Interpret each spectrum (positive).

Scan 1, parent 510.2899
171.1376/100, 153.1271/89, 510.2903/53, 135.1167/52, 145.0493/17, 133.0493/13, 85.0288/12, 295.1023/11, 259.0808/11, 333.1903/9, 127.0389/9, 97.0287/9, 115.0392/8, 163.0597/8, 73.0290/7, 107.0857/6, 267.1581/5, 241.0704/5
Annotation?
Ion C23H44NO11+, likely [M+NH4]+ of C23H40O11; structure open. A better scan would help confirm this. Confidence 0.85. Retention time: 256 s.
Peaks:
73.0290 C3H5O2+
85.0288 C4H5O2+
97.0287 C5H5O2+
107.0857 C8H11+
115.0392 C5H7O3+
127.0389 C6H7O3+
133.0493 C5H9O4+
135.1167 C10H15+
145.0493 C6H9O4+
153.1271 C10H17O+
163.0597 C6H11O5+
171.1376 C10H19O2+
241.0704 C11H13O6+
259.0808 C11H15O7+
267.1581 C15H23O4+
295.1023 C11H19O9+
333.1903 C16H29O7+
510.2903 precursor

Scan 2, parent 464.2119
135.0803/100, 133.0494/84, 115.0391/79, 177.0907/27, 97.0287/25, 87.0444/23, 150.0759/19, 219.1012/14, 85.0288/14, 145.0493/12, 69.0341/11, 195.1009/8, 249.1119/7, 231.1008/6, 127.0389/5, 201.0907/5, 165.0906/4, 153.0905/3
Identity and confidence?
[M+NH4]+ of C20H30O11; a weak lead is COc1ccc(CCOC2OC(COC3OC(CO)C(O)C3O)C(O)C(O)C2O)cc1 or something close to it. Class: Organooxygen compounds. Confidence 0.51. Retention time: 258 s.
Peaks:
69.0341 C4H5O+
85.0288 C4H5O2+
87.0444 C4H7O2+
97.0287 C5H5O2+
115.0391 C5H7O3+
127.0389 C6H7O3+
133.0494 C5H9O4+
135.0803 C9H11O+
145.0493 C6H9O4+
150.0759 C5H12NO4+
165.0906 C10H13O2+
177.0907 C11H13O2+
195.1009 C11H15O3+
201.0907 C13H13O2+
219.1012 C13H15O3+
231.1008 C14H15O3+
249.1119 C14H17O4+
Chance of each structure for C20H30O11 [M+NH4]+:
COc1ccc(CCOC2OC(COC3OC(CO)C(O)C3O)C(O)C(O)C2O)cc1, p=36%
COc1ccc(CCOC2OC(COC3OCC(O)C(O)C3O)C(O)C(O)C2O)cc1, p=4%
other, p=60%

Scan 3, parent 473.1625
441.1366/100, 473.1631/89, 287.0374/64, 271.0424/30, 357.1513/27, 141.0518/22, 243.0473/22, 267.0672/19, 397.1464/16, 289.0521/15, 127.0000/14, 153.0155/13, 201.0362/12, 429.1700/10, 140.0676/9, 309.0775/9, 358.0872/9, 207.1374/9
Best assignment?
Best ion formula, uncertain: C19H30NaO12+. Confidence 0.65. Retention time: 264 s.
Peaks:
127.0000 C3H4NaO4+
141.0518 C5H10NaO3+
153.0155 C5H6NaO4+
201.0362 C6H10NaO6+
207.1374 C13H19O2+
243.0473 C8H12NaO7+
271.0424 C9H12NaO8+
287.0374 C9H12NaO9+
289.0521 C9H14NaO9+
357.1513 C15H26NaO8+
397.1464 C17H26NaO9+ (C2H4O3 lost)
441.1366 C18H26NaO11+ (CH4O lost)
473.1631 precursor

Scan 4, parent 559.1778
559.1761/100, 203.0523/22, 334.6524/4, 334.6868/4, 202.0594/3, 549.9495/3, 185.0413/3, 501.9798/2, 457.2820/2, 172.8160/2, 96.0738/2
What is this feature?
Best ion formula, uncertain: C26H32NaO12+. A better scan would help confirm this. Confidence 0.84. Retention time: 265 s.
Peaks:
185.0413 C6H10NaO5+
202.0594 C10H11NaO3+•
203.0523 C6H12NaO6+
559.1761 precursor

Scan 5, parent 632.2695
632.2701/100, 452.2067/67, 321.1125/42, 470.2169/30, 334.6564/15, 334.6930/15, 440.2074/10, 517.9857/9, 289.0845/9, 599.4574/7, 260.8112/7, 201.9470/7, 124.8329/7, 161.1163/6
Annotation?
Ion C32H42NO12+, likely [M+H]+ of C32H41NO12; structure open. Confidence 0.85. Retention time: 267 s.
Peaks:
161.1163 C8H17O3+
201.9470 CNO11+
321.1125 C20H17O4+
440.2074 C25H30NO6+
452.2067 C26H30NO6+
470.2169 C26H32NO7+
632.2701 precursor

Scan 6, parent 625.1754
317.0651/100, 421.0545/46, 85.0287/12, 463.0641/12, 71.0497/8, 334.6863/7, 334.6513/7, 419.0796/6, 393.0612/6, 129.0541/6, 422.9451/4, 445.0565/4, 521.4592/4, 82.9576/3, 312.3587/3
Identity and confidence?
Ion C26H34NaO16+, likely [M+Na]+ of C26H34O16; structure open. A better scan would help confirm this. Confidence 0.73. Retention time: 268 s.
Peaks:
71.0497 C4H7O+
85.0287 C4H5O2+
129.0541 C6H9O3+
317.0651 C16H13O7+
419.0796 C14H20NaO13+

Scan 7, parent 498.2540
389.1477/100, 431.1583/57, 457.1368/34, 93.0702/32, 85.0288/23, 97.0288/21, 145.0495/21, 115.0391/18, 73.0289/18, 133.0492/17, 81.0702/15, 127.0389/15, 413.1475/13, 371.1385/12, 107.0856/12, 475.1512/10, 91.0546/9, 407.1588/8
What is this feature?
Ion C21H40NO12+, likely [M+NH4]+ of C21H36O12; structure open. Retention time: 270 s.

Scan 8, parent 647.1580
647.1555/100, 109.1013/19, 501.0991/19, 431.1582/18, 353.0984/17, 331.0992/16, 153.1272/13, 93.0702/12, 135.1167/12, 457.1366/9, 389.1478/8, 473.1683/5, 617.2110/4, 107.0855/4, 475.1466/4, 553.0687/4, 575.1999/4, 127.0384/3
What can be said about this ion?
Likely isorhamnetin-3-O-rutinoside, COc1cc(-c2oc3cc(O)cc(O)c3c(=O)c2OC2OC(COC3OC(C)C(O)C(O)C3O)C(O)C(O)C2O)ccc1O or a close isomer (C28H32O16, [M+Na]+). Class: Flavonoids. A better scan would help confirm this. Confidence 0.81. Retention time: 271 s.
Peaks:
93.0702 C7H9+
107.0855 C8H11+
109.1013 C8H13+
127.0384 C6H7O3+
135.1167 C10H15+
153.1272 C10H17O+
331.0992 C12H20NaO9+
353.0984 C18H18NaO6+
501.0991 C22H22NaO12+
647.1555 precursor

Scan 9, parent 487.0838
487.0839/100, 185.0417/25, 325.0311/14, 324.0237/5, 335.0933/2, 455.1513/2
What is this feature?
[M+Na]+ of C21H20O12; a weak lead is Hyperoside, O=c1c(OC2OC(CO)C(O)C(O)C2O)c(-c2ccc(O)c(O)c2)oc2cc(O)cc(O)c12 or something close to it. Confidence 0.65. Retention time: 273 s.
Peaks:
185.0417 C6H10NaO5+
324.0237 C15H9NaO7+•
325.0311 C15H10NaO7+
487.0839 precursor
Chance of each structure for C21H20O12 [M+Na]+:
Hyperoside, O=c1c(OC2OC(CO)C(O)C(O)C2O)c(-c2ccc(O)c(O)c2)oc2cc(O)cc(O)c12, p=65%
Isoquercitroside, O=c1c(OC2OC(C(O)CO)C(O)C2O)c(-c2ccc(O)c(O)c2)oc2cc(O)cc(O)c12, p=8%
other, p=27%

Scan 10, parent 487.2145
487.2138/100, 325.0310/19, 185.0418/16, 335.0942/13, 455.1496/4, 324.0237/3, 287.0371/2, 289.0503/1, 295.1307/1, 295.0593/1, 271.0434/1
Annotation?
Best ion formula, uncertain: C21H36NaO11+. A better scan would help confirm this. Confidence 0.88. Retention time: 274 s.
Peaks:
185.0418 C6H10NaO5+
287.0371 C9H12NaO9+
335.0942 C11H20NaO10+
487.2138 precursor

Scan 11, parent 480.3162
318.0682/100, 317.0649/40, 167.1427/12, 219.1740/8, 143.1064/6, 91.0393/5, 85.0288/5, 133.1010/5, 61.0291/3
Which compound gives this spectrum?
The ion is C23H46NO9+. A better scan would help confirm this. Some main peaks are unassigned, so the spectrum may be mixed. Retention time: 276 s.

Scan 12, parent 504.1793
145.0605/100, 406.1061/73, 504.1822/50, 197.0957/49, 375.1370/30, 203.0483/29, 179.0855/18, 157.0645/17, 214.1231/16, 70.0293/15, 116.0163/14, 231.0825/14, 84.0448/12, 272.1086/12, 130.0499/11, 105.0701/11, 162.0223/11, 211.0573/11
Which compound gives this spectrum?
Best ion formula, uncertain: C24H30N3O7S+. Confidence 0.59. Retention time: 280 s.
Peaks:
70.0293 C3H4NO+
84.0448 C4H6NO+
105.0701 C8H9+
116.0163 C4H6NOS+
130.0499 C5H8NO3+
145.0605 C5H9N2O3+
157.0645 C11H9O+
162.0223 C5H8NO3S+
211.0573 C14H11S+
214.1231 C14H16NO+
231.0825 C12H13N3S+•
375.1370 C19H23N2O4S+
406.1061 C18H20N3O6S+ (C6H10O lost)
504.1822 precursor

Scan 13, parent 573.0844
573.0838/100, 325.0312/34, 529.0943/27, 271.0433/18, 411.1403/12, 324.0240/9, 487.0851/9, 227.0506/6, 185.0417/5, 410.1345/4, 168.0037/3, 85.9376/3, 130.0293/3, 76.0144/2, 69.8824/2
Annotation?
[M+Na]+ of C24H22O15; a weak lead is Quercetin 3-O-malonylglucoside, O=C(O)CC(=O)OCC1OC(Oc2c(-c3ccc(O)c(O)c3)oc3cc(O)cc(O)c3c2=O)C(O)C(O)C1O or something close to it. Confidence 0.54. Retention time: 283 s.
Peaks:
185.0417 C6H10NaO5+
324.0240 C15H9NaO7+•
325.0312 C15H10NaO7+
487.0851 C21H20NaO12+ (C3H2O3 lost)
529.0943 C23H22NaO13+ (CO2 lost)
573.0838 precursor
Chance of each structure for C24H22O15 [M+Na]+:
Quercetin 3-O-malonylglucoside, O=C(O)CC(=O)OCC1OC(Oc2c(-c3ccc(O)c(O)c3)oc3cc(O)cc(O)c3c2=O)C(O)C(O)C1O, p=54%
O=C(O)CC(=O)OC1C(O)C(CO)OC(Oc2c(-c3ccc(O)c(O)c3)oc3cc(O)cc(O)c3c2=O)C1O, p=7%
O=C(O)CC(=O)OC1C(Oc2c(-c3ccc(O)c(O)c3)oc3cc(O)cc(O)c3c2=O)OC(CO)C(O)C1O, p=5%
other, p=34%

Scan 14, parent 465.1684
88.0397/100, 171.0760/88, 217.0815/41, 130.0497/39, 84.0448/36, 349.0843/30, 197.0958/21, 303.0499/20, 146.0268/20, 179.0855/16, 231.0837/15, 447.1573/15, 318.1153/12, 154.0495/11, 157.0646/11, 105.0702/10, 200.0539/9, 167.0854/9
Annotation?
Ion C22H29N2O7S+, likely [M+H]+ of C22H28N2O7S; structure open. Confidence 0.78. Retention time: 286 s.
Peaks:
84.0448 C4H6NO+
88.0397 C3H6NO2+
105.0702 C8H9+
130.0497 C5H8NO3+
146.0268 C5H8NO2S+
154.0495 C7H8NO3+
157.0646 C11H9O+
171.0760 C7H11N2O3+
217.0815 C8H13N2O5+
231.0837 C14H15OS+
303.0499 C15H11O7+
318.1153 C17H20NO3S+
349.0843 C16H17N2O5S+
447.1573 C22H27N2O6S+ (H2O lost)

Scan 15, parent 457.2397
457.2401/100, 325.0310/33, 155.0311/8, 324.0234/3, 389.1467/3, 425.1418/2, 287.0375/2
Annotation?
The ion is C21H38NaO9+. A better scan would help confirm this. Retention time: 287 s.

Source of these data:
Organism: Silphium terebinthinaceum
Acquired on: Orbitrap Fusion
Material: flower
Setting: botanical garden, adult live plants
Dataset: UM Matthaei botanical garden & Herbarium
